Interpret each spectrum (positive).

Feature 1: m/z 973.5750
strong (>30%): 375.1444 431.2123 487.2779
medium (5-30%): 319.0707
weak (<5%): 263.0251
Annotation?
Best ion formula, uncertain: C54H82N2NaO12+. This scan alone may not settle the call. (p = 0.69). tR 167 s.
Peak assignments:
375.1444 C20H23O7+

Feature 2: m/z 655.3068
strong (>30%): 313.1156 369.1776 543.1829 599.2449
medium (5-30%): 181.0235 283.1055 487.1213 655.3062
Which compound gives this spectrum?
Neutral losses: C4H8 to 599.2449. Tentative formulas, best first: C31H47N2O13+, score 0.11. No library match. tR 177 s.

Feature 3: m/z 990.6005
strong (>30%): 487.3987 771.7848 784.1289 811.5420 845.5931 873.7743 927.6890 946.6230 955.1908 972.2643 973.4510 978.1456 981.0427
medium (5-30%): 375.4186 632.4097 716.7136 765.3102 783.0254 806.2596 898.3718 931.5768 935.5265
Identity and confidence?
Best ion formula, uncertain: C54H85N3NaO12+. This ion alone may not settle the call. Some main peaks are unassigned, so the spectrum may be mixed. tR 178 s.

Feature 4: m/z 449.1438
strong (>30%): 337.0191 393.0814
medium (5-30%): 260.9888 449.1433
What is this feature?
Neutral losses: C4H8 to 393.0814. Tentative formulas, best first: C22H25O10+, score 0.85. Under C22H25O10+: main product ions: 393.0814 C18H17O10+, 337.0191 C14H9O10+, 260.9888 C8H5O10+. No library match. tR 182 s.

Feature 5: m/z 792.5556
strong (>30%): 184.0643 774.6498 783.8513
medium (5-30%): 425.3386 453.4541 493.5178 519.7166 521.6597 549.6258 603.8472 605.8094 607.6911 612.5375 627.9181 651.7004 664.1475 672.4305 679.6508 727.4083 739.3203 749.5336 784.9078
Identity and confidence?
Best ion formula, uncertain: C45H79NO8P+. This scan alone may not settle the call. Some main peaks are unassigned, so the spectrum may be mixed. tR 187 s.

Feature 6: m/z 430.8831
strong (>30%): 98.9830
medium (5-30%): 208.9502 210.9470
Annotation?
Likely inorganic or metal-containing ion. (p = 0.80). tR 203 s.

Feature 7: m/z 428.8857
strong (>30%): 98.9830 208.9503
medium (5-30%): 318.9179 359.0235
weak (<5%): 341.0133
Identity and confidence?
Likely inorganic or metal-containing ion. (p = 0.80). tR 209 s.

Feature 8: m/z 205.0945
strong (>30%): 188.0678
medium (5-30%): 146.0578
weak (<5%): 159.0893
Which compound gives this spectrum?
Neutral losses: NH3 to 188.0678. Tentative formulas, best first: C9H12F3N2+, score 0.51; C9H14N2NaO2+, score 0.36. The first would be C9H11F3N2 as [M+H]+. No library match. tR 236 s.

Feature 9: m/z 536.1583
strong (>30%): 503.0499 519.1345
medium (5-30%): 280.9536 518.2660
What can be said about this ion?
Likely siloxane background ion. This scan alone may not settle the call. (p = 0.93). tR 247 s.

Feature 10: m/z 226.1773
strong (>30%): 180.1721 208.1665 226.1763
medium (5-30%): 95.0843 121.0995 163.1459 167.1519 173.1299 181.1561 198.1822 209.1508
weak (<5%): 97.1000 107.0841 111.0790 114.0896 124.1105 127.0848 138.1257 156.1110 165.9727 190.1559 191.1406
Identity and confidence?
Neutral losses: H2O to 208.1665, CO to 198.1822, CH3NO to 181.1561, CH2O2 to 180.1721. Formula: undetermined. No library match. tR 249 s.

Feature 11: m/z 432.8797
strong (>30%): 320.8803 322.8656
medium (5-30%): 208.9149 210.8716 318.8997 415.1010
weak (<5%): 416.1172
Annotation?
Likely inorganic or metal-containing ion. (p = 0.80). tR 256 s.

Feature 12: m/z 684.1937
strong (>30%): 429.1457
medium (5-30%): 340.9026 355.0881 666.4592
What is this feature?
Likely siloxane background ion. This scan alone may not settle the call. (p = 0.93). tR 269 s.

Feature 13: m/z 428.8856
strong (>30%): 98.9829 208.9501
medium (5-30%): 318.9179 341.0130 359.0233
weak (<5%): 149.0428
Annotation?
Likely inorganic or metal-containing ion. (p = 0.80). tR 275 s.

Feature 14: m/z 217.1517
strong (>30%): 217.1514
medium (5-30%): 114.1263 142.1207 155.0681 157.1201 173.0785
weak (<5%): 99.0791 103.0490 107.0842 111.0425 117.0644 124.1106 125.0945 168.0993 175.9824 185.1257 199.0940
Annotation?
Neutral losses: CH4O to 185.1257, C2H5NO2 to 142.1207. Formula: undetermined. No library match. tR 292 s.

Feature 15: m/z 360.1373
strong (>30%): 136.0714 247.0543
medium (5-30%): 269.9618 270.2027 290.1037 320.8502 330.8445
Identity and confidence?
Tentative formulas, best first: C18H22N3O3S+, score 0.11. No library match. tR 301 s.

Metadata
Organism: Homo sapiens
Acquired on: LTQ Orbitrap Velos
Preparation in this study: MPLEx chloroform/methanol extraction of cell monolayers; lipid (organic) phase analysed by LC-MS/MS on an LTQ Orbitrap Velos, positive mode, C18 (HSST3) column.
Strain: Calu-3
Time: 24 h
Extract: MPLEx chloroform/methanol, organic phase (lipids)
Treatment: pandemic H1N1 influenza virus (Cal04)
Material: cultured lung cells, lipid extract
Method: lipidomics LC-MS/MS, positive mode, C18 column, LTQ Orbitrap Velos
Dataset: Human Calu-3 cell lipidome response to H1N1
Accession: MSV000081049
